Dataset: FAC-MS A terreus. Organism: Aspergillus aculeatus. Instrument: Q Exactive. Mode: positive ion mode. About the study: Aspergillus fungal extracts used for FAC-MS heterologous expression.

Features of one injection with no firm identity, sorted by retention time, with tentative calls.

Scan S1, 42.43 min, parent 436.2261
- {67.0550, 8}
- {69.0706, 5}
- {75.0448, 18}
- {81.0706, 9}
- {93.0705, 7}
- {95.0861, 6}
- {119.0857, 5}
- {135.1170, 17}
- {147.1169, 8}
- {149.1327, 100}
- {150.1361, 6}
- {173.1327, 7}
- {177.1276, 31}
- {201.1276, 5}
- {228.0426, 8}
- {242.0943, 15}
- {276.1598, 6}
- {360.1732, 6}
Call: By mass alone: 149.1327 C11H17+, 147.1169 C11H15+, 119.0857 C9H11+, 95.0861 C7H11+, 93.0705 C7H9+, 81.0706 C6H9+, 75.0448 C3H7O2+, 69.0706 C5H9+, 67.0550 C5H7+. Formula: undetermined. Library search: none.

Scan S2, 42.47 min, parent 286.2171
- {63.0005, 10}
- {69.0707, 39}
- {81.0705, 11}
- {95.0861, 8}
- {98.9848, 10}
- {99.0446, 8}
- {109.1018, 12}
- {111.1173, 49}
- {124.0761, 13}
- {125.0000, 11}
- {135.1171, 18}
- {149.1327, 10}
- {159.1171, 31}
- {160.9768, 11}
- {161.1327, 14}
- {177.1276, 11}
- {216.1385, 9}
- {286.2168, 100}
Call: By mass alone: 161.1327 C12H17+, 159.1171 C12H15+, 149.1327 C11H17+, 124.0761 C7H10NO+, 111.1173 C8H15+, 109.1018 C8H13+, 95.0861 C7H11+, 81.0705 C6H9+, 69.0707 C5H9+. Formula: undetermined. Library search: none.

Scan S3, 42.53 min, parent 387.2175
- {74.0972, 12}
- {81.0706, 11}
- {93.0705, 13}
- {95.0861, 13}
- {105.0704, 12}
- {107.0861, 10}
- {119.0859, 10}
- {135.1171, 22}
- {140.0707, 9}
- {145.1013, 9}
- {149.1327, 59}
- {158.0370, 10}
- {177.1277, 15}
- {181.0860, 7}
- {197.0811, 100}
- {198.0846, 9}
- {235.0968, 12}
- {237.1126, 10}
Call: By mass alone: 149.1327 C11H17+, 145.1013 C11H13+, 119.0859 C9H11+, 107.0861 C8H11+, 105.0704 C8H9+, 95.0861 C7H11+, 93.0705 C7H9+, 81.0706 C6H9+, 74.0972 C4H12N+. Formula: undetermined. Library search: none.

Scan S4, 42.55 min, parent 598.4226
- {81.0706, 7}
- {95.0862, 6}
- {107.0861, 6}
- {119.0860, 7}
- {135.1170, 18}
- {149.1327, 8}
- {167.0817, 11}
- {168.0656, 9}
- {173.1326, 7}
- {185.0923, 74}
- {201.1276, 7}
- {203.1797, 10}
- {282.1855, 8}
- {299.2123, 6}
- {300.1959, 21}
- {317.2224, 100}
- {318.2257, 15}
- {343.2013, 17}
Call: By mass alone: 149.1327 C11H17+, 119.0860 C9H11+, 107.0861 C8H11+, 95.0862 C7H11+, 81.0706 C6H9+. Formula: undetermined. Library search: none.

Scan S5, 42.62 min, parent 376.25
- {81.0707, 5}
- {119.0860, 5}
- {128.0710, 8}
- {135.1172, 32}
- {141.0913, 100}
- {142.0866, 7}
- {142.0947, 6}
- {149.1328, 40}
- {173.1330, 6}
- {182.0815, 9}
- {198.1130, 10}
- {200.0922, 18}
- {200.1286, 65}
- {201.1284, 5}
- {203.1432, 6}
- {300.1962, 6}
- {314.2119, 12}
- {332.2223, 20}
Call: By mass alone: 149.1328 C11H17+, 128.0710 C6H10NO2+, 119.0860 C9H11+, 81.0707 C6H9+. Formula: undetermined. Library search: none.

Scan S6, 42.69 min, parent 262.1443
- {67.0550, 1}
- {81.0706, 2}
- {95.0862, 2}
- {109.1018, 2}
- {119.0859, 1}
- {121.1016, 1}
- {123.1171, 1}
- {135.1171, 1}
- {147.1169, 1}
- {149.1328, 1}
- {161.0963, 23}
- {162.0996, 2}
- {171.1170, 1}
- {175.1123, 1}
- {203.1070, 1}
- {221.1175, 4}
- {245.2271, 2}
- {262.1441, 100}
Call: By mass alone: 149.1328 C11H17+, 121.1016 C9H13+, 109.1018 C8H13+, 95.0862 C7H11+, 81.0706 C6H9+. Formula: undetermined. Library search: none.

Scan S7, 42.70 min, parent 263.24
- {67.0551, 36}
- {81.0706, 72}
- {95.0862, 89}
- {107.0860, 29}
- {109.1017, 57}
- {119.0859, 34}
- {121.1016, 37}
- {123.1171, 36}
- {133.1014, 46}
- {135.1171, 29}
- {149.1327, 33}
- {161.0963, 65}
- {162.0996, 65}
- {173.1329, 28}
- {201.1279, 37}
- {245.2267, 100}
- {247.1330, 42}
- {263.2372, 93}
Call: Formula: undetermined. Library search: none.

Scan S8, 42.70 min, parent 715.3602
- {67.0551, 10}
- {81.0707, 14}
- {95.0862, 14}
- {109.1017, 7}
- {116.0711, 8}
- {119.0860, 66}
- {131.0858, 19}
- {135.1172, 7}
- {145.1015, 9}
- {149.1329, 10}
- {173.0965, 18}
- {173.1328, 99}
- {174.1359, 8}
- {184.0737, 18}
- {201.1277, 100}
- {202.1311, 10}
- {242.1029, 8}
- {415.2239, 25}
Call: By mass alone: 149.1329 C11H17+, 145.1015 C11H13+, 131.0858 C10H11+, 119.0860 C9H11+, 116.0711 C5H10NO2+, 109.1017 C8H13+, 95.0862 C7H11+, 81.0707 C6H9+, 67.0551 C5H7+. Formula: undetermined. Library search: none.

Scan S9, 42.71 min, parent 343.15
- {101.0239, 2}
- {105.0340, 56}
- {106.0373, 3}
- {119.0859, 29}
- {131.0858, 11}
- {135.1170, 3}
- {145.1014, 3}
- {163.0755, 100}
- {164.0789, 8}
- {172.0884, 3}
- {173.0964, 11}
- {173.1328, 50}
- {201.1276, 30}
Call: By mass alone: 131.0858 C10H11+, 119.0859 C9H11+. Formula: undetermined. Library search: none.

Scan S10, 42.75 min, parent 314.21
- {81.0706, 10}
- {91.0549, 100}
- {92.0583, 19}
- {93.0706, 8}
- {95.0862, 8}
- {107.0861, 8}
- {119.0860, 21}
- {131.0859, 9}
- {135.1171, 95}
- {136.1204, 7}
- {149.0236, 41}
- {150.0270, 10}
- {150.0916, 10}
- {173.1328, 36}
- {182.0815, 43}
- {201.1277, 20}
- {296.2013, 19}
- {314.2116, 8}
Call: By mass alone: 131.0859 C10H11+, 119.0860 C9H11+, 107.0861 C8H11+, 95.0862 C7H11+, 93.0706 C7H9+, 91.0549 C7H7+, 81.0706 C6H9+. Formula: undetermined. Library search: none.

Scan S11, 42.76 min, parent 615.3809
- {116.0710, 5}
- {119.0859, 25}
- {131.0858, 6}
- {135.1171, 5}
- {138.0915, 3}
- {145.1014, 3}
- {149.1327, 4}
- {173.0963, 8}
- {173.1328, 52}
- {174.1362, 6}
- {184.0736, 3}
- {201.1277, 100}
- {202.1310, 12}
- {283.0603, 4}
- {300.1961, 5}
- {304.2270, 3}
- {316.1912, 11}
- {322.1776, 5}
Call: By mass alone: 131.0858 C10H11+, 119.0859 C9H11+, 116.0710 C5H10NO2+. Formula: undetermined. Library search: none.

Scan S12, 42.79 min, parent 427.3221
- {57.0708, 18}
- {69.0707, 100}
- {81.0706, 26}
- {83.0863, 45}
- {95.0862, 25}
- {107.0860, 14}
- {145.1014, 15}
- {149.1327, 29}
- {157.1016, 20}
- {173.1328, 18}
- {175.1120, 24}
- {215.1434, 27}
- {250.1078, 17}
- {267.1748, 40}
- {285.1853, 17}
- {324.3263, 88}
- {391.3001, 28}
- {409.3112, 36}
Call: By mass alone: 157.1016 C12H13+, 149.1327 C11H17+, 145.1014 C11H13+, 107.0860 C8H11+, 95.0862 C7H11+, 83.0863 C6H11+, 81.0706 C6H9+, 69.0707 C5H9+, 57.0708 C4H9+. Formula: undetermined. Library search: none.

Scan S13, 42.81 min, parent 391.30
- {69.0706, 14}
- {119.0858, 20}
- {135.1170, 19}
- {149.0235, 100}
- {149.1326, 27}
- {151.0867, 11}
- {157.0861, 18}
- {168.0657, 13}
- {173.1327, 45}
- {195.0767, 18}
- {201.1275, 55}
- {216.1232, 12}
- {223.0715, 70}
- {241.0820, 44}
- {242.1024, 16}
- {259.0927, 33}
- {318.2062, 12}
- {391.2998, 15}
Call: By mass alone: 149.1326 C11H17+, 119.0858 C9H11+, 69.0706 C5H9+. Formula: undetermined. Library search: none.

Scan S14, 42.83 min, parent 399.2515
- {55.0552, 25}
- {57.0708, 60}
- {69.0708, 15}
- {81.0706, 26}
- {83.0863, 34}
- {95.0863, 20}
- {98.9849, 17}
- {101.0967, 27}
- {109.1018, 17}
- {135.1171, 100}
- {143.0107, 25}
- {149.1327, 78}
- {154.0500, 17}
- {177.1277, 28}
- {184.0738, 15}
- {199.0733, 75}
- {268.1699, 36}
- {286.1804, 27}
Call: By mass alone: 149.1327 C11H17+, 109.1018 C8H13+, 101.0967 C6H13O+, 95.0863 C7H11+, 83.0863 C6H11+, 81.0706 C6H9+, 69.0708 C5H9+, 57.0708 C4H9+, 55.0552 C4H7+. Formula: undetermined. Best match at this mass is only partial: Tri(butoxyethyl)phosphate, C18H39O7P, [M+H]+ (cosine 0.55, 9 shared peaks).

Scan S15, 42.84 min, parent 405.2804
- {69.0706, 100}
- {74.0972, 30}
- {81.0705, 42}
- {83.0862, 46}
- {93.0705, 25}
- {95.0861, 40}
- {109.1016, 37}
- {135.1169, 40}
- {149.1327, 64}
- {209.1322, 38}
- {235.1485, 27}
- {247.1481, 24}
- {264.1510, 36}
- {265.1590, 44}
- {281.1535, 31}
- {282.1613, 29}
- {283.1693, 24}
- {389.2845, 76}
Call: By mass alone: 149.1327 C11H17+, 109.1016 C8H13+, 95.0861 C7H11+, 93.0705 C7H9+, 83.0862 C6H11+, 81.0705 C6H9+, 74.0972 C4H12N+, 69.0706 C5H9+. Formula: undetermined. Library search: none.

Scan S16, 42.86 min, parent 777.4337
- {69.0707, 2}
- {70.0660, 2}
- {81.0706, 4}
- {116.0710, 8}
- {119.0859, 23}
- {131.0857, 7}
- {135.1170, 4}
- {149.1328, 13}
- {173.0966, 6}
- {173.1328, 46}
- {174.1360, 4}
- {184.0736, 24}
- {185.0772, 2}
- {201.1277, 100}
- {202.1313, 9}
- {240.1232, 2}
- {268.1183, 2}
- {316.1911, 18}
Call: By mass alone: 149.1328 C11H17+, 131.0857 C10H11+, 119.0859 C9H11+, 116.0710 C5H10NO2+. Formula: undetermined. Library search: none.

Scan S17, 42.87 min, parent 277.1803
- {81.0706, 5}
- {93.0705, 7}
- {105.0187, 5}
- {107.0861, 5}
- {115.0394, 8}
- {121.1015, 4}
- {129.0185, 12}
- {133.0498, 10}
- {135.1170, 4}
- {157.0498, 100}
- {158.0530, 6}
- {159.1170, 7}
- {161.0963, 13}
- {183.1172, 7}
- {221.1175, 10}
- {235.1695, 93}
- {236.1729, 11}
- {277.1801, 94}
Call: By mass alone: 159.1170 C12H15+, 115.0394 C5H7O3+, 107.0861 C8H11+, 93.0705 C7H9+. Formula: undetermined. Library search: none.

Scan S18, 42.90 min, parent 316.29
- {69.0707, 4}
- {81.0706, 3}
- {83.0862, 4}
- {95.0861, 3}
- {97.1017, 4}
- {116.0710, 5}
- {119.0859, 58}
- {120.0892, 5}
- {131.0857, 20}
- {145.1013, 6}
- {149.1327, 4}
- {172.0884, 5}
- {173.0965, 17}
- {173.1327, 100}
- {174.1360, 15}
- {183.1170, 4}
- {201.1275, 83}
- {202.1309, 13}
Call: By mass alone: 116.0710 C5H10NO2+. Formula: undetermined. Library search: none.

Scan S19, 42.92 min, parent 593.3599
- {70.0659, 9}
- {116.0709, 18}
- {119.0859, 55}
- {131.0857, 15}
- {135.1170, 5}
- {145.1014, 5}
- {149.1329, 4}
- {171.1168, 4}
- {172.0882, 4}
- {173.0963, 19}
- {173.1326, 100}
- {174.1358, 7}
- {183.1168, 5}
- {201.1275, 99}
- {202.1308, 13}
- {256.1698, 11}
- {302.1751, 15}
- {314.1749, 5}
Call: By mass alone: 145.1014 C11H13+, 131.0857 C10H11+, 119.0859 C9H11+, 116.0709 C5H10NO2+, 70.0659 C4H8N+. Formula: undetermined. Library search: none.

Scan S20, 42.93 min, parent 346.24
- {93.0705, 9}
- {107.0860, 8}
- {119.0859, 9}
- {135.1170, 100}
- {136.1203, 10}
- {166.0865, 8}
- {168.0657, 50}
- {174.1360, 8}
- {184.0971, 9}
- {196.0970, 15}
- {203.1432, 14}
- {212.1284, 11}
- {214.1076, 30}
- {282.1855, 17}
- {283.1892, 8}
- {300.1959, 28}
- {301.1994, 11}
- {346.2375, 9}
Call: By mass alone: 119.0859 C9H11+, 107.0860 C8H11+, 93.0705 C7H9+. Formula: undetermined. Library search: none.

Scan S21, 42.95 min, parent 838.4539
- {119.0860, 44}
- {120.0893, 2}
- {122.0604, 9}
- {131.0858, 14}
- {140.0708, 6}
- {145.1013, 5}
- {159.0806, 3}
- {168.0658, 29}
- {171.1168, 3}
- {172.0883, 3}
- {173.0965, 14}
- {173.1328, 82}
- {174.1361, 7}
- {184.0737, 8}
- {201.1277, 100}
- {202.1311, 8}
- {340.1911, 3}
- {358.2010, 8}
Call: By mass alone: 131.0858 C10H11+, 122.0604 C7H8NO+, 119.0860 C9H11+. Formula: undetermined. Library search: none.

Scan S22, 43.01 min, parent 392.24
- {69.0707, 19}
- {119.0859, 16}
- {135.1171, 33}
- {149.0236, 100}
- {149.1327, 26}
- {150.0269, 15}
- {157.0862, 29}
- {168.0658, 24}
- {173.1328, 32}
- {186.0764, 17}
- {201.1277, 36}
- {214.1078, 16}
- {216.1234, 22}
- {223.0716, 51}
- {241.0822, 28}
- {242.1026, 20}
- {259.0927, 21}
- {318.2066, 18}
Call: By mass alone: 149.1327 C11H17+, 119.0859 C9H11+, 69.0707 C5H9+. Formula: undetermined. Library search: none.

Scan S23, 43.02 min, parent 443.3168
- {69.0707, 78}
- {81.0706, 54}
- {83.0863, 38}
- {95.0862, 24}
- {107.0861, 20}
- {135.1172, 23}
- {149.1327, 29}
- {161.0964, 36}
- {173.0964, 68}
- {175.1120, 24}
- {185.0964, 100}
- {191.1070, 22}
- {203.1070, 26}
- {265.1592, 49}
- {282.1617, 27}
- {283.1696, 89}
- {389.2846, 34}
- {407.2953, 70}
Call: By mass alone: 149.1327 C11H17+, 107.0861 C8H11+, 95.0862 C7H11+, 83.0863 C6H11+, 81.0706 C6H9+, 69.0707 C5H9+. Formula: undetermined. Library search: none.

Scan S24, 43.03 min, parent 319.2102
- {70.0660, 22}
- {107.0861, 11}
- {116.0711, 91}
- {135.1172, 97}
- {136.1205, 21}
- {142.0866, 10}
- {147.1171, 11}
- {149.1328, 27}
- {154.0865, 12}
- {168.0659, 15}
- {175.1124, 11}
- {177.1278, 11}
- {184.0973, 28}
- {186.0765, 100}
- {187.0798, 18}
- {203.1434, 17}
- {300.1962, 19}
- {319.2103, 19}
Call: By mass alone: 149.1328 C11H17+, 147.1171 C11H15+, 116.0711 C5H10NO2+, 107.0861 C8H11+, 70.0660 C4H8N+. Formula: undetermined. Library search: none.

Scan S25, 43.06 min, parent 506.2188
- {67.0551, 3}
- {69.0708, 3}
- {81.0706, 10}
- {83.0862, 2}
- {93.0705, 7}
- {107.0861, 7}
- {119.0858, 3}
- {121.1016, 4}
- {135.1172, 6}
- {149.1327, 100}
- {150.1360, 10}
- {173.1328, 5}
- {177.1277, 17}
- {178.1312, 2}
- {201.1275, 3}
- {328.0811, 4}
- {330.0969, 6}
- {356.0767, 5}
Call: By mass alone: 149.1327 C11H17+, 107.0861 C8H11+, 93.0705 C7H9+, 81.0706 C6H9+. Formula: undetermined. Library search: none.
